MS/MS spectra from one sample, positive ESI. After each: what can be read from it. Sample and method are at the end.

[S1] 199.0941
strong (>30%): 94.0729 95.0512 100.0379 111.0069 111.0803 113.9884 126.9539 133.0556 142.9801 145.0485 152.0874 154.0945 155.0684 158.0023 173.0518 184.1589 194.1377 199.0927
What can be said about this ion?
Tentative composition C8H16NaO4+. This ion alone may not settle the call. Some main peaks are unassigned, so the spectrum may be mixed. Retention time: 1.1 min.

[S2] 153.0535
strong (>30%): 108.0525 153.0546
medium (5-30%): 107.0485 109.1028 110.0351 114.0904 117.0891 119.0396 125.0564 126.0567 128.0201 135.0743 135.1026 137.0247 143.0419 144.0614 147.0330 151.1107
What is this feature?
Tentative composition C8H9O3+. A better scan would help confirm this. Some main peaks are unassigned, so the spectrum may be mixed. Retention time: 1.1 min.

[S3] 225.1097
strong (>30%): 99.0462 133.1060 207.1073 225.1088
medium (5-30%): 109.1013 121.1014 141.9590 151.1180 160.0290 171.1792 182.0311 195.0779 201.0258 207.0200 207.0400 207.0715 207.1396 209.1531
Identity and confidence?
Tentative composition C10H18NaO4+. This spectrum alone may not be enough to confirm it. Some main peaks are unassigned, so the spectrum may be mixed. Retention time: 1.1 min.

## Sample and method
Source given for the study: environmental samples
Acquired on: maXis
Material: house surface swab
Setting: houses along an urbanization gradient, Amazon
Project: Amazon urbanization - housing analysis
MassIVE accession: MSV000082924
